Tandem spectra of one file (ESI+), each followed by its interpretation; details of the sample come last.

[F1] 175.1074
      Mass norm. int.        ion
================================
   70.0651        100   C4H8N+
  104.0704         86 C4H10NO2+
   72.0807         64  C4H10N+
   60.0558         44
  116.0704         36 C5H10NO2+
  130.0972         15
  158.0920         12
   56.9650         12
  133.9266         10
   84.9596         10
  151.9374          9
   92.8996          9
  129.1018          8 C6H13N2O+
   55.0544          7    C4H7+
   88.0213          7
  118.0861          7 C5H12NO2+
   87.0438          5  C4H7O2+
  113.0594          5  C6H9O2+
  115.0865          5 C5H11N2O+
  100.9910          5
   69.0335          5   C4H5O+
  112.0867          5
  130.0317          4
-> C7H15N2O3+; most likely C7H14N2O3 as [M+H]+. No structure assigned. Likely class: Carboxylic acids and derivatives. Confidence 0.80. RT = 24 s

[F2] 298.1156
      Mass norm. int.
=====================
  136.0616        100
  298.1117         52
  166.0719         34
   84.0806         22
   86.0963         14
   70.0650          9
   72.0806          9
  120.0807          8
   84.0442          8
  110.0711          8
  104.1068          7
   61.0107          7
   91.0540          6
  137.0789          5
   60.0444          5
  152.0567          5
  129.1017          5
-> By mass alone: 166.0719 C6H8N5O+, 136.0616 C5H6N5+, 120.0807 C8H10N+, 110.0711 C5H8N3+, 104.1068 C5H14NO+, 91.0540 C7H7+, 86.0963 C5H12N+, 84.0806 C5H10N+, 84.0442 C4H6NO+, 72.0806 C4H10N+, 70.0650 C4H8N+, 60.0444 C2H6NO+. RT = 26 s

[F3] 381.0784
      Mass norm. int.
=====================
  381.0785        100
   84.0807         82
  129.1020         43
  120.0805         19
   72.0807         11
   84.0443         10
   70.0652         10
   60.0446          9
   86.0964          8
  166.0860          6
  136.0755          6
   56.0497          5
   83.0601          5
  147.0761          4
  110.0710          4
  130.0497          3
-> By mass alone: 166.0860 C9H12NO2+, 147.0761 C5H11N2O3+, 136.0755 C8H10NO+, 129.1020 C6H13N2O+, 120.0805 C8H10N+, 86.0964 C5H12N+, 84.0807 C5H10N+, 84.0443 C4H6NO+, 83.0601 C4H7N2+, 72.0807 C4H10N+, 70.0652 C4H8N+, 60.0446 C2H6NO+, 56.0497 C3H6N+. RT = 26 s

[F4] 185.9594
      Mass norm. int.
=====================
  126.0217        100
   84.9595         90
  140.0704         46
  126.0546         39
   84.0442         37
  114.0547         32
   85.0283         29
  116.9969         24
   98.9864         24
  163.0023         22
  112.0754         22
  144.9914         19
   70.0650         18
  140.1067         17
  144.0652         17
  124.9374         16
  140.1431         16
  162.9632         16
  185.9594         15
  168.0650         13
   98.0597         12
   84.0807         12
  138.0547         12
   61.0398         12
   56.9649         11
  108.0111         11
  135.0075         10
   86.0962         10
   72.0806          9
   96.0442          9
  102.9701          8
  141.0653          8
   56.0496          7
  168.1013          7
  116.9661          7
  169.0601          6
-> No annotation. RT = 23 s

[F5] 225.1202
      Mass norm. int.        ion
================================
  225.1211        100 precursor
  151.0611         22
   84.0443         19  C4H6NO+
   86.0962         15  C5H12N+
   95.0854         14   C7H11+
  127.0390         14  C6H7O3+
   70.0650         14   C4H8N+
   84.0808         13  C5H10N+
   81.0698         12    C6H9+
   67.0542         12    C5H7+
   98.9840         11
   69.0697          8    C5H9+
  197.1277          7
   61.0396          7
   57.0699          7    C4H9+
   81.0332          7   C5H5O+
   79.0540          6    C6H7+
   61.0107          6
   83.0851          6   C6H11+
   55.0542          6    C4H7+
  109.0280          6  C6H5O2+
   56.0495          6   C3H6N+
   71.0490          6   C4H7O+
  179.1174          6
   97.0281          5  C5H5O2+
  105.0694          5    C8H9+
  112.0364          5 C3H7NNaO2+
   93.0696          5    C7H9+
   95.0487          5   C6H7O+
   69.0332          5   C4H5O+
  109.1009          5   C8H13+
  119.0850          5   C9H11+
   72.0806          4  C4H10N+
   57.0335          3   C3H5O+
  112.8952          3
   91.0538          3    C7H7+
-> C9H18N2NaO3+; most likely C9H18N2O3 as [M+Na]+. No structure assigned. This scan alone may not settle the call. Confidence 0.80. RT = 24 s

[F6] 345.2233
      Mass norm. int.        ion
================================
  345.2234        100 precursor
  232.1402         52 C8H18N5O3+
   70.0651         45   C4H8N+
   86.0962         30  C5H12N+
   72.0807         15  C4H10N+
  197.1030         13 C8H13N4O2+
  115.0864         12 C5H11N2O+
  140.0816         11 C6H10N3O+
  112.0867         10 C5H10N3+
   95.0602          8  C5H7N2+
   75.0552          7 C2H7N2O+
  116.0703          6 C5H10NO2+
  158.0920          6 C6H12N3O2+
   84.0807          6  C5H10N+
  185.1645          5 C10H21N2O+
  271.1762          5 C12H23N4O3+
  215.1139          5 C8H15N4O3+
  100.0505          5 C3H6N3O+
  161.0918          5 C6H13N2O3+
  213.1593          5 C11H21N2O2+
  214.1297          4 C8H16N5O2+
  173.0919          4 C7H13N2O3+
   60.0558          4
  129.1018          4 C6H13N2O+
   84.0443          4  C4H6NO+
  113.0708          4 C5H9N2O+
  175.1188          4 C6H15N4O2+
  144.0653          4 C6H10NO3+
  127.0865          4 C6H11N2O+
   71.0491          3   C4H7O+
  172.1077          3 C7H14N3O2+
  152.0815          3 C7H10N3O+
  136.0756          3 C8H10NO+
  147.0763          3 C5H11N2O3+
  155.0811          3 C7H11N2O2+
  138.0661          3 C6H8N3O+
-> [M+H]+ of C14H28N6O4; a weak lead is Gly-Arg-Ile, CCC(C)C(NC(=O)C(CCCN=C(N)N)NC(=O)CN)C(=O)O or something close to it. Likely class: Polypeptides. Confidence 0.51. RT = 27 s

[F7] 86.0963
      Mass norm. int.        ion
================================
   86.0962        100 precursor
   69.0698         14    C5H9+
   69.0335         10
   58.0653          3   C3H8N+
   57.0576          2
   56.9651          2
   53.0025          2
   77.0126          2
   68.0495          2
   56.0497          1   C3H6N+
   53.9977          1
   68.0074          1
-> C5H12N+; most likely C5H11N as [M+H]+. No structure assigned. Confidence 0.79. RT = 19 s.
Chance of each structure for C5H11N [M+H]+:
pentan-2-imine, CCCC(C)=N: 0.09
Piperidine, C1CCNCC1: 0.06
2-methylbutan-1-imine, CCC(C)C=N: 0.03
other: 0.82

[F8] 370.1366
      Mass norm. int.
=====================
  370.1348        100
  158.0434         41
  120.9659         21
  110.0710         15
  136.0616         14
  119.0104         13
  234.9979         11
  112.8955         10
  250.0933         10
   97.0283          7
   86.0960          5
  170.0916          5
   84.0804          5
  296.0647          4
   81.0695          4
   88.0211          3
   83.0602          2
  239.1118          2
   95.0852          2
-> Ion formula C14H25KN3O6+; adduct and structure open. Another ion of the same compound would help confirm this. RT = 21 s

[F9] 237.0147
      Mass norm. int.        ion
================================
  237.0152        100 precursor
  177.0113         81 C8H5N2OS+
   61.0108         64   C2H5S+
  120.0806         53
  152.0161         32 C7H6NOS+
   86.0057         12  C3H4NS+
  132.9869          9
   56.0497          9
  104.0527          8
  193.9722          7
  191.0270          7 C9H7N2OS+
   84.0807          6
   60.0446          6
   72.0806          6
  150.0580          5
  149.0120          4
  181.9797          4
   81.0698          4
  131.0010          4
   70.0651          4
   74.0600          4
   56.9649          3
   93.0696          3
  146.0598          3  C9H8NO+
  121.1011          3
-> Tentatively 2-(4,5-dihydro-1,3-thiazol-2-yl)-1,3-benzothiazol-6-ol, Oc1ccc2nc(C3=NCCS3)sc2c1 (C10H8N2OS2, [M+H]+). Likely class: Benzothiazoles. Confidence 0.52. RT = 22 s.
Chance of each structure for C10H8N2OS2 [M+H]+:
2-(4,5-dihydro-1,3-thiazol-2-yl)-1,3-benzothiazol-6-ol, Oc1ccc2nc(C3=NCCS3)sc2c1: 0.52
2-(4,5-dihydro-1,3-thiazol-2-yl)-1,2-benzothiazol-3-one, O=c1c2ccccc2sn1C1=NCCS1: 0.07
2-(4,5-dihydro-1,3-thiazol-2-yl)-1,3-benzothiazol-4-ol, Oc1cccc2sc(C3=NCCS3)nc12: 0.03
other: 0.38

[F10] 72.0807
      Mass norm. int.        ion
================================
   72.0807        100 precursor
   55.0545         58    C4H7+
   57.0575         15
   56.0497          3   C3H6N+
   55.0181          3
   53.0388          2
-> Ion formula C4H10N+; adduct and structure open. May be an in-source fragment. Confidence 1.00. RT = 19 s

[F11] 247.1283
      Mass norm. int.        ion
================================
   86.0962        100  C5H12N+
   72.0807         71  C4H10N+
   84.0442         15  C4H6NO+
  148.0600         13 C5H10NO4+
  247.1292         13 precursor
  118.0860         12 C5H12NO2+
  229.1176         10 C10H17N2O4+
   70.0651         10   C4H8N+
  183.1123          8 C9H15N2O2+
   55.0544          8    C4H7+
   98.9839          7
   69.0698          6    C5H9+
-> [M+H]+ of C10H18N2O5; probably Val-Glu, CC(C)C(N)C(=O)NC(CCC(=O)O)C(=O)O or a near isomer. Likely class: Carboxylic acids and derivatives. Confidence 0.71. RT = 24 s.
Chance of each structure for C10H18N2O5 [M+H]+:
Val-Glu, CC(C)C(N)C(=O)NC(CCC(=O)O)C(=O)O: 0.71
other: 0.29

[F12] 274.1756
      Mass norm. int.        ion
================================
   86.0962        100  C5H12N+
  157.1333         25 C8H17N2O+
  185.1281         24 C9H17N2O2+
  161.0918         20 C6H13N2O3+
   72.0807         13  C4H10N+
  144.0652         11 C6H10NO3+
   84.0442         10  C4H6NO+
  121.0644          8   C8H9O+
   84.0806          8  C5H10N+
   69.0698          6    C5H9+
   70.0651          6   C4H8N+
  274.1752          4 precursor
-> C12H24N3O4+; most likely C12H23N3O4 as [M+H]+. No structure assigned. Likely class: Polypeptides. Confidence 0.95. RT = 25 s.
Chance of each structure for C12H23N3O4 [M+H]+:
Ile-Ala-Ala, CCC(C)C(N)C(=O)NC(C)C(=O)NC(C)C(=O)O: 0.13
Leu-Ala-Ala, CC(C)CC(N)C(=O)NC(C)C(=O)NC(C)C(=O)O: 0.07
Ala-Ile-Ala, CCC(C)C(NC(=O)C(C)N)C(=O)NC(C)C(=O)O: 0.05
Ala-Leu-Ala, CC(C)CC(NC(=O)C(C)N)C(=O)NC(C)C(=O)O: 0.03
other: 0.72

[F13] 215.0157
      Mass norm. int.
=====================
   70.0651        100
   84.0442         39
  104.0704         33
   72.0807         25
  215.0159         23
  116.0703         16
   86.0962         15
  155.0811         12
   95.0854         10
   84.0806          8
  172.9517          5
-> No confident match or formula. RT = 25 s

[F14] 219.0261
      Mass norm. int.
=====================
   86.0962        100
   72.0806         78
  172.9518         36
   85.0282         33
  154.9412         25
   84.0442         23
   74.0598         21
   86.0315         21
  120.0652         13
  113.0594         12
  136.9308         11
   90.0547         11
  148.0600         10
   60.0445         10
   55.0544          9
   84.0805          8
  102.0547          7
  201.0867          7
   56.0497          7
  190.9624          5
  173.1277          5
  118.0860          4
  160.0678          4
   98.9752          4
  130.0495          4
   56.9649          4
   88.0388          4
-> By mass alone: 102.0547 C4H8NO2+, 90.0547 C3H8NO2+, 85.0282 C4H5O2+, 84.0442 C4H6NO+, 74.0598 C3H8NO+, 60.0445 C2H6NO+, 56.0497 C3H6N+. RT = 20 s

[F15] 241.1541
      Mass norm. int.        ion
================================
  241.1541        100 precursor
   58.0653         12 C3H8N+ dimethyliminium
   61.0398         11
   84.0806          8  C5H10N+
  181.9789          6
  196.0963          4 C10H14NO3+
  199.9898          4
   84.0443          4  C4H6NO+
   70.0650          4 C4H8N+ pyrrolinium (proline/pyrrolidine immonium)
  198.9974          3
  128.1067          3 C7H14NO+
  180.9037          2
  114.8927          2
  112.8954          2
   67.0545          2    C5H7+
   95.0853          2   C7H11+
   69.0699          2    C5H9+
   81.0697          2    C6H9+
   55.0543          1    C4H7+
   56.9648          1
   98.0961          1  C6H12N+
   93.0696          1    C7H9+
   86.0959          1  C5H12N+
   57.0699          1    C4H9+
  144.1013          1 C7H14NO2+
  163.9682          1
   97.0283          1  C5H5O2+
  107.0851          1   C8H11+
  156.9745          1
   84.9592          1
   79.0539          1    C6H7+
  142.9478          1
   72.0805          1  C4H10N+
   98.0597          1  C5H8NO+
  104.1065          1 C5H14NO+
  128.0315          1
-> [M]+ of C12H21N2O3, probably N,N-dimethyl-prolyl-proline, C[N+]1(C)CCCC1C(=O)N1CCCC1C(=O)O. Confidence 0.71. RT = 21 s.
Chance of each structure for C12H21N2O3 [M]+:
N,N-dimethyl-prolyl-proline, C[N+]1(C)CCCC1C(=O)N1CCCC1C(=O)O: 0.71
other: 0.29

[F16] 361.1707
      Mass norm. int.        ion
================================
   86.0963        100  C5H12N+
  200.1391         45 C9H18N3O2+
   84.0807         39  C5H10N+
  147.0762         38 C5H11N2O3+
   72.0807         33  C4H10N+
  129.1020         32 C6H13N2O+
  130.0497         27 C5H8NO3+
   84.0443         27  C4H6NO+
  228.1339         19 C10H18N3O3+
   70.0651         15   C4H8N+
  141.1021         13 C7H13N2O+
   74.0599         13  C3H8NO+
  186.1234         12 C8H16N3O2+
  155.1177         12 C8H15N2O+
   88.0391         10 C3H6NO2+
   87.0551         10 C3H7N2O+
  183.1126          9 C9H15N2O2+
  187.1439          7 C9H19N2O2+
  248.1235          7 C9H18N3O5+
  138.0910          7 C8H12NO+
  144.0653          6 C6H10NO3+
   56.0497          6   C3H6N+
  101.0709          6 C4H9N2O+
  214.1185          5 C9H16N3O3+
   98.0236          5 C4H4NO2+
  134.0446          5 C4H8NO4+
   69.0699          5    C5H9+
  257.1123          5 C11H17N2O5+
  102.0548          5 C4H8NO2+
   83.0602          5  C4H7N2+
  110.0232          4 C5H4NO2+
  113.1071          4 C6H13N2+
  343.1968          4
  343.1591          4
  230.1497          4 C10H20N3O3+
-> C14H25N4O7+; most likely C14H24N4O7 as [M+H]+. No structure assigned. Likely class: Polypeptides. Confidence 0.99. RT = 26 s.
Chance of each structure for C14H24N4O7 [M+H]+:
Asn-Ile-Asp, CCC(C)C(NC(=O)C(N)CC(N)=O)C(=O)NC(CC(=O)O)C(=O)O: 0.08
Asn-Leu-Asp, CC(C)CC(NC(=O)C(N)CC(N)=O)C(=O)NC(CC(=O)O)C(=O)O: 0.04
other: 0.88

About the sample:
Sample origin: Mus musculus
MS platform: Q Exactive
This injection: method: C8 reverse phase, positive ESI, Q Exactive Plus, ddMS2; material: stomach tissue
Data set: Mice GIMap Stomach Positive
